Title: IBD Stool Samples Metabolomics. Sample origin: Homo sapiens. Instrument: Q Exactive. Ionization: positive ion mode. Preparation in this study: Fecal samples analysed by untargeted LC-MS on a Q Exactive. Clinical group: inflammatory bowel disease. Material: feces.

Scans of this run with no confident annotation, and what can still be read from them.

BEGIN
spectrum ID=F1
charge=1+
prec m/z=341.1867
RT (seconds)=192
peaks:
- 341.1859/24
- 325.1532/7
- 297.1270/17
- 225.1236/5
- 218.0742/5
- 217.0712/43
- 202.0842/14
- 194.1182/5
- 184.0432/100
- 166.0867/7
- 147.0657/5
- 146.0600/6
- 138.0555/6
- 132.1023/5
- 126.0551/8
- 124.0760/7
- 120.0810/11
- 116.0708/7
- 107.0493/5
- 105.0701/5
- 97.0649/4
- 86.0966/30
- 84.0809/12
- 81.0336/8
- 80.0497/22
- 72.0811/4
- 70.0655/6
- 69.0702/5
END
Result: Tentative composition C20H25N2O3+. Another ion of the same compound would help confirm this.

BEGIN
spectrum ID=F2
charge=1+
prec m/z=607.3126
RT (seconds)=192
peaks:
- 483.2343/6
- 482.2288/12 [C26H32N3O6+]
- 467.2422/5
- 466.2338/19 [C26H32N3O5+]
- 465.2230/4
- 464.2182/8 [C26H30N3O5+]
- 360.1639/22
- 359.1605/100 [C19H23N2O5+]
- 358.1524/18 [C19H22N2O5+•]
- 348.2061/4
- 346.1913/5 [C22H24N3O+]
- 344.1735/4
- 343.1653/6 [C19H23N2O4+]
- 331.1654/19 [C18H23N2O4+]
- 330.1581/6
- 303.1703/8 [C17H23N2O3+]
- 301.1541/5 [C17H21N2O3+]
- 299.1392/9 [C17H19N2O3+]
- 271.1439/5 [C16H19N2O2+]
- 180.1023/21 [C10H14NO2+]
- 166.0866/4 [C9H12NO2+]
- 152.0708/5 [C8H10NO2+]
- 120.0811/8 [C8H10N+]
- 116.0712/4
- 89.0598/5
- 86.0966/10 [C5H12N+]
- 84.0810/5 [C5H10N+]
- 70.0654/5 [C4H8N+]
END
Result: C33H43N4O7+; most likely C33H42N4O7 as [M+H]+. No structure assigned. (p = 0.88)

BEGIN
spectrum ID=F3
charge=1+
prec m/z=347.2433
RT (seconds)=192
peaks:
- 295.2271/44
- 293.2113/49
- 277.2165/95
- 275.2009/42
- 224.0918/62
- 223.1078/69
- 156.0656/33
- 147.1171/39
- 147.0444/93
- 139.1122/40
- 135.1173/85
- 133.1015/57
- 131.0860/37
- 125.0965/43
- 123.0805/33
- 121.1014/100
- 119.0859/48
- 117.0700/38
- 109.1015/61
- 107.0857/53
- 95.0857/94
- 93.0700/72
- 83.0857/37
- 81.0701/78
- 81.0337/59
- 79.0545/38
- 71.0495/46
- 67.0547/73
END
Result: Losses from the precursor: 3 H2O to 293.2113. By mass alone: 147.1171 C11H15+, 139.1122 C9H15O+, 135.1173 C10H15+, 133.1015 C10H13+, 131.0860 C10H11+, 125.0965 C8H13O+, 123.0805 C8H11O+, 121.1014 C9H13+, 119.0859 C9H11+, 117.0700 C9H9+, 109.1015 C8H13+, 107.0857 C8H11+, 95.0857 C7H11+, 93.0700 C7H9+, 83.0857 C6H11+, 81.0701 C6H9+, 81.0337 C5H5O+, 79.0545 C6H7+, 71.0495 C4H7O+, 67.0547 C5H7+.

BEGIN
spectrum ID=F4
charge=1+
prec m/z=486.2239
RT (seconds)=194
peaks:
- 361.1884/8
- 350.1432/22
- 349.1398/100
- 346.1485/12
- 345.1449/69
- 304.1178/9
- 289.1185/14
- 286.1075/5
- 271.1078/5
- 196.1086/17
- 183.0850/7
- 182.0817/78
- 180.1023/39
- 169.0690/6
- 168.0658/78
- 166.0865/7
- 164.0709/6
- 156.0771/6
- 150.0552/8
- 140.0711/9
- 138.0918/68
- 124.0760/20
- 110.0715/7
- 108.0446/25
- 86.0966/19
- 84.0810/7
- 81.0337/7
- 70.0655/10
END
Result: By mass alone: 168.0658 C8H10NO3+, 156.0771 C6H10N3O2+, 140.0711 C7H10NO2+, 138.0918 C8H12NO+, 124.0760 C7H10NO+, 110.0715 C5H8N3+, 108.0446 C6H6NO+, 86.0966 C5H12N+, 84.0810 C5H10N+, 81.0337 C5H5O+, 70.0655 C4H8N+. Ranked ion formulas (unconfirmed): C25H32N3O7+ (97% of fragment height).

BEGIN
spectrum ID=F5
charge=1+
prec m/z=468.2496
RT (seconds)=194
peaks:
- 468.2538/12 [C26H34N3O5+ precursor]
- 422.3012/11
- 345.1805/42 [C19H25N2O4+]
- 344.1734/63 [C19H24N2O4+•]
- 343.2089/7
- 343.1656/17 [C19H23N2O4+]
- 303.1701/5 [C17H23N2O3+]
- 285.1598/7 [C17H21N2O2+]
- 180.1022/34 [C10H14NO2+]
- 166.0867/12 [C9H12NO2+]
- 157.0801/7
- 156.0770/100 [C6H10N3O2+]
- 126.0918/4 [C7H12NO+]
- 124.0760/10 [C7H10NO+]
- 120.0811/4 [C8H10N+]
- 116.0711/6 [C5H10NO2+]
- 112.0871/5 [C5H10N3+]
- 111.0748/6
- 110.0715/78 [C5H8N3+]
- 107.0494/5 [C7H7O+]
- 95.0605/6 [C5H7N2+]
- 89.0598/7
- 86.0966/10 [C5H12N+]
- 84.0810/8 [C5H10N+]
- 83.0857/6 [C6H11+]
- 81.0338/8 [C5H5O+]
- 70.0655/9 [C4H8N+]
- 55.0547/6 [C4H7+]
END
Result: Tentative composition C26H34N3O5+. (p = 0.78)

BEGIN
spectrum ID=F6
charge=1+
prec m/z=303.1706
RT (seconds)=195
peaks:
- 303.1705/4 [C17H23N2O3+ precursor]
- 285.1237/1
- 267.1231/1
- 257.1286/2
- 207.1020/2
- 181.1056/11
- 180.1022/100 [C10H14NO2+]
- 144.1022/1
- 138.0918/4
- 125.0794/2
- 124.0760/21 [C7H10NO+]
- 121.1015/1
- 120.0810/1
- 96.0808/1
- 86.0966/1
- 81.0701/2
END
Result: Tentative composition C17H23N2O3+. (p = 0.53)

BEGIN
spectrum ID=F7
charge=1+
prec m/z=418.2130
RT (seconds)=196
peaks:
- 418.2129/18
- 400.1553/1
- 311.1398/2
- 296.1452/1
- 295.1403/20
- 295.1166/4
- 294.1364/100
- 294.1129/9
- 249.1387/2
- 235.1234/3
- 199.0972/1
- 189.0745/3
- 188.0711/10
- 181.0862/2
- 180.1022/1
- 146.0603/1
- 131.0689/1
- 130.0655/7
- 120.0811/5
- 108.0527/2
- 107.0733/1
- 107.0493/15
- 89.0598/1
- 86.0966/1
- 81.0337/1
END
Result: By mass alone: 130.0655 C9H8N+, 107.0493 C7H7O+. Ranked ion formulas (unconfirmed): C25H28N3O3+ (80% of fragment height).

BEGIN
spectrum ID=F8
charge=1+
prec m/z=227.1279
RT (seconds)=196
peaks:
- 209.1651/24
- 209.1180/14 [C12H17O3+]
- 191.1071/38 [C12H15O2+]
- 186.1031/77
- 184.1001/24
- 181.1226/49 [C11H17O2+]
- 173.0963/12 [C12H13O+]
- 163.1120/52 [C11H15O+]
- 153.1277/30 [C10H17O+]
- 147.1171/14 [C11H15+]
- 145.1015/19 [C11H13+]
- 135.1172/20 [C10H15+]
- 121.1014/16 [C9H13+]
- 116.0706/9
- 111.0807/16 [C7H11O+]
- 111.0443/63 [C6H7O2+]
- 109.1014/15 [C8H13+]
- 107.0858/18 [C8H11+]
- 100.1122/100
- 97.0649/12 [C6H9O+]
- 95.0856/11 [C7H11+]
- 93.0700/17 [C7H9+]
- 83.0857/11 [C6H11+]
- 83.0494/20 [C5H7O+]
- 81.0701/12 [C6H9+]
- 70.0654/10
- 67.0546/18 [C5H7+]
- 55.0548/10 [C4H7+]
END
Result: Tentative composition C12H19O4+. Possibly formed in the source. (p = 0.78)

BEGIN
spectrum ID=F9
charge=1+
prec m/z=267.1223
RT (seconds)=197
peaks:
- 267.1220/94 [C14H19O5+ precursor]
- 253.1185/63
- 249.1122/22 [C14H17O4+]
- 231.1019/34 [C14H15O3+]
- 225.1233/19
- 222.1491/13
- 221.1176/36 [C13H17O3+]
- 211.0606/19 [C10H11O5+]
- 208.1052/10
- 207.1020/100 [C12H15O3+]
- 203.1073/69 [C13H15O2+]
- 193.0502/11 [C10H9O4+]
- 191.1071/10 [C12H15O2+]
- 189.0916/25 [C12H13O2+]
- 165.0549/78 [C9H9O3+]
- 163.1120/9 [C11H15O+]
- 161.0964/11 [C11H13O+]
- 159.0806/12 [C11H11O+]
- 153.0549/21 [C8H9O3+]
- 149.0964/69 [C10H13O+]
- 121.0651/12 [C8H9O+]
- 116.1073/23
- 107.0857/9 [C8H11+]
- 101.0235/26 [C4H5O3+]
- 98.0966/12
- 74.0603/17
- 72.0811/17
- 55.0184/14 [C3H3O+]
END
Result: Tentative composition C14H19O5+. (p = 0.79)

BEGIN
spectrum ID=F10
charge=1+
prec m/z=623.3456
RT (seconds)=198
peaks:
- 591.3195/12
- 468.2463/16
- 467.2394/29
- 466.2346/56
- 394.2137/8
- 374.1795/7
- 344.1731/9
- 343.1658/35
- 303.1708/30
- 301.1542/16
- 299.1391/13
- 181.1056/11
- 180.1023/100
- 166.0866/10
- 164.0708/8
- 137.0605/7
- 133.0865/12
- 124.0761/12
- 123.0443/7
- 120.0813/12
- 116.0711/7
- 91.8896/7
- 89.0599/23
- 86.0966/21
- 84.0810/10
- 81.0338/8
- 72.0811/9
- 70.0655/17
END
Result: Losses from the precursor: CH4O to 591.3195. By mass alone: 137.0605 C8H9O2+, 133.0865 C6H13O3+, 124.0761 C7H10NO+, 123.0443 C7H7O2+, 120.0813 C8H10N+, 116.0711 C5H10NO2+, 89.0599 C4H9O2+, 86.0966 C5H12N+, 84.0810 C5H10N+, 81.0338 C5H5O+, 72.0811 C4H10N+, 70.0655 C4H8N+.

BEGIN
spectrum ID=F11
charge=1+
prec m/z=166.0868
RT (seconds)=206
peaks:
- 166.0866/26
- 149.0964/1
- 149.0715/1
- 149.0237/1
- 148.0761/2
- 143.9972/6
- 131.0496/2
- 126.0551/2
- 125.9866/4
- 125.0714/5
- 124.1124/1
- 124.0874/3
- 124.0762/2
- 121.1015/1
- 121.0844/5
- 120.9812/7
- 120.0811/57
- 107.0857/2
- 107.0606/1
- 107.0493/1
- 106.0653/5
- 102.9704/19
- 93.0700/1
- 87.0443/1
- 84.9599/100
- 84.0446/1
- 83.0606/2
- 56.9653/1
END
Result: Ion formula C9H12NO2+; adduct and structure open. Some main peaks are unassigned, so the spectrum may be mixed.

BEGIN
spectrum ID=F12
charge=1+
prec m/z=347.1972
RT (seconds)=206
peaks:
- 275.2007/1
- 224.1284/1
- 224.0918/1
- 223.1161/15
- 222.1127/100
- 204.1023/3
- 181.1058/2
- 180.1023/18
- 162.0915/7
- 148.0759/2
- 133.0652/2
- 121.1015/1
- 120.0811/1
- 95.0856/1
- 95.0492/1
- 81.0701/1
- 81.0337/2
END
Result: Ranked ion formulas (unconfirmed): C19H27N2O4+ (86% of fragment height). If right, neutral C19H26N2O4, [M+H]+. If C19H27N2O4+: fragment formulas: 222.1127 C12H16NO3+, 180.1023 C10H14NO2+, 162.0915 C10H12NO+.

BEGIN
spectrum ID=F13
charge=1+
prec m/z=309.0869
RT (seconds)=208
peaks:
- 309.0873/100 [C17H13N2O4+ precursor]
- 291.1959/2
- 290.2120/6
- 282.0964/7
- 281.0924/43 [C16H13N2O3+]
- 273.1847/3
- 264.1594/5
- 264.0853/15
- 263.0818/89 [C16H11N2O2+]
- 250.0900/3
- 245.1035/4
- 206.0844/4
- 156.0769/11
- 156.0116/14
- 135.0810/2
- 123.0807/3
- 108.0446/8 [C6H6NO+]
- 107.0857/3
- 107.0493/3
- 105.0701/2
- 95.0856/2
- 95.0492/3
- 93.0700/3
- 92.0496/3
- 86.0966/2
- 81.0701/3
- 81.0338/4 [C5H5O+]
- 79.0544/2
END
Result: [M+H]+ of C17H12N2O4, probably Flazin, O=C(O)c1cc2c([nH]c3ccccc32)c(-c2ccc(CO)o2)n1. (p = 0.77).
Possible structures for C17H12N2O4 [M+H]+ (probability): Flazin, O=C(O)c1cc2c([nH]c3ccccc32)c(-c2ccc(CO)o2)n1: 0.77 | other: 0.23

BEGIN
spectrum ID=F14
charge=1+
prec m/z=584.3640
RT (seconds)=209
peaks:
- 303.1724/26
- 295.2269/35 [C18H31O3+]
- 277.2163/88 [C18H29O2+]
- 213.1490/28 [C12H21O3+]
- 195.1385/80 [C12H19O2+]
- 189.1127/40 [C9H17O4+]
- 180.1023/100 [C10H14NO2+]
- 177.1280/30 [C12H17O+]
- 173.1177/26 [C9H17O3+]
- 163.0603/33 [C6H11O5+]
- 159.1168/24 [C12H15+]
- 151.1121/25 [C10H15O+]
- 149.1327/28 [C11H17+]
- 145.0499/80 [C6H9O4+]
- 127.0393/43 [C6H7O3+]
- 125.0964/24 [C8H13O+]
- 123.1172/53 [C9H15+]
- 97.0285/32 [C5H5O2+]
- 95.0493/29 [C6H7O+]
- 93.0548/71 [C3H9O3+]
- 91.0390/39 [C3H7O3+]
- 85.0286/55 [C4H5O2+]
- 81.0701/60 [C6H9+]
- 81.0337/49 [C5H5O+]
- 75.0443/30 [C3H7O2+]
- 70.0655/24
- 67.0547/34 [C5H7+]
- 57.0340/30 [C3H5O+]
END
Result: Tentative composition C27H54NO12+. (p = 0.74)

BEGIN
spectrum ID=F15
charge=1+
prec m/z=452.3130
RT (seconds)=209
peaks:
- 452.3121/100 [C24H42N3O5+ precursor]
- 407.3102/7
- 406.3067/18 [C23H40N3O3+]
- 351.1709/14
- 327.1342/4
- 303.1713/7
- 222.1124/7 [C12H16NO3+]
- 213.1236/8 [C10H17N2O3+]
- 190.0867/7 [C11H12NO2+]
- 180.1023/28 [C10H14NO2+]
- 166.0866/20 [C9H12NO2+]
- 157.0802/4
- 156.0769/35 [C6H10N3O2+]
- 137.0602/4 [C8H9O2+]
- 124.0761/16 [C7H10NO+]
- 120.0809/5 [C8H10N+]
- 116.0709/8 [C5H10NO2+]
- 112.0872/10 [C5H10N3+]
- 111.0747/4
- 110.0715/82 [C5H8N3+]
- 107.0493/8 [C7H7O+]
- 95.0605/9 [C5H7N2+]
- 86.0965/9 [C5H12N+]
- 84.0810/10 [C5H10N+]
- 83.0605/7 [C4H7N2+]
- 81.0701/5 [C6H9+]
- 81.0337/9 [C5H5O+]
- 70.0654/8 [C4H8N+]
END
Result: C24H42N3O5+; most likely C24H41N3O5 as [M+H]+. No structure assigned. (p = 0.76).
Possible structures for C24H41N3O5 [M+H]+ (probability): O=C(O)CCCCCCCCCCCCCCCCC(=O)NC(Cc1cnc[nH]1)C(=O)O (in silico): 0.12 | O=C(CCCCCCCC1OC1CCCCCCCCO)NC(Cc1cnc[nH]1)C(=O)O (in silico): 0.07 | other: 0.81

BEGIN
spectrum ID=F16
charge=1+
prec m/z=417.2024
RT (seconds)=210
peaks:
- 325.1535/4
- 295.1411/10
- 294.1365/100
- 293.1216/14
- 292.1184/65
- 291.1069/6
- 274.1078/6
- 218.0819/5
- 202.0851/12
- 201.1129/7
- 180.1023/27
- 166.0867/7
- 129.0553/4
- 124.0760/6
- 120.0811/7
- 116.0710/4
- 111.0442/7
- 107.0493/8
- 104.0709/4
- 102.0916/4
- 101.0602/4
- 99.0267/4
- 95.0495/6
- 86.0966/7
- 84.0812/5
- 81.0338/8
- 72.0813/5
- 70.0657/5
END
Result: By mass alone: 124.0760 C7H10NO+, 120.0811 C8H10N+, 111.0442 C6H7O2+, 107.0493 C7H7O+, 95.0495 C6H7O+, 86.0966 C5H12N+, 84.0812 C5H10N+, 81.0338 C5H5O+, 72.0813 C4H10N+. Ranked ion formulas (unconfirmed): C22H29N2O6+ (86% of fragment height).

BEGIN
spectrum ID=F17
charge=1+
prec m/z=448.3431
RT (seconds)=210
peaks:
- 448.3440/7 [C27H46NO4+ precursor]
- 431.3355/38
- 430.3320/100 [C27H44NO3+]
- 325.1537/9
- 324.1469/20
- 180.1020/12 [C10H14NO2+]
- 166.0869/8 [C9H12NO2+]
- 161.1328/6 [C12H17+]
- 156.0771/9
- 136.0625/18
- 135.1173/6 [C10H15+]
- 128.0710/22 [C6H10NO2+]
- 125.0966/6 [C8H13O+]
- 121.0652/5 [C8H9O+]
- 120.0812/6 [C8H10N+]
- 116.0709/7 [C5H10NO2+]
- 110.0715/10
- 109.1014/6 [C8H13+]
- 107.0858/6 [C8H11+]
- 105.0702/5 [C8H9+]
- 95.0858/10 [C7H11+]
- 95.0494/10 [C6H7O+]
- 86.0966/9 [C5H12N+]
- 84.0810/6 [C5H10N+]
- 81.0700/11 [C6H9+]
- 81.0337/16 [C5H5O+]
- 70.0655/8 [C4H8N+]
- 67.0547/6 [C5H7+]
END
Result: Tentative composition C27H46NO4+. (p = 0.89)

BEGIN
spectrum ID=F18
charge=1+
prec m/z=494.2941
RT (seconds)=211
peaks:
- 494.2940/14 [C27H44NO5S+ precursor]
- 416.3433/2
- 415.3404/31
- 414.3371/100 [C27H44NO2+]
- 397.3298/9
- 396.3265/31 [C27H42NO+]
- 180.1023/2
- 133.0864/2
- 98.0966/1
- 89.0598/4
- 73.0287/1
END
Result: C27H44NO5S+; most likely C27H43NO5S as [M+H]+. No structure assigned. (p = 0.81)

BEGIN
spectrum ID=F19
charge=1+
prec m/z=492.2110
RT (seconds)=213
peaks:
- 492.2110/100 [C25H31N3NaO6+ precursor]
- 414.3371/42
- 396.3264/16
- 368.1308/19
- 367.1269/90 [C18H20N2NaO5+]
- 324.1432/10
- 323.1375/23 [C17H20N2NaO3+]
- 303.1701/15 [C17H23N2O3+]
- 265.1322/6 [C15H18N2NaO+]
- 251.1154/18 [C14H16N2NaO+]
- 218.0743/5
- 217.0713/31 [C9H13O6+]
- 202.0849/9 [C10H13NNaO2+]
- 180.1023/44 [C10H14NO2+]
- 166.0865/7 [C9H12NO2+]
- 147.0659/8 [C6H11O4+]
- 137.0603/5 [C8H9O2+]
- 136.0761/6 [C8H10NO+]
- 120.0811/6 [C8H10N+]
- 116.0709/11 [C5H10NO2+]
- 107.0857/8 [C8H11+]
- 95.0857/6 [C7H11+]
- 91.8896/7
- 86.0966/11 [C5H12N+]
- 81.0338/10 [C5H5O+]
- 79.0545/7 [C6H7+]
- 70.0655/8 [C4H8N+]
- 69.0702/9 [C5H9+]
END
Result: Tentative composition C25H31N3NaO6+. (p = 0.54)
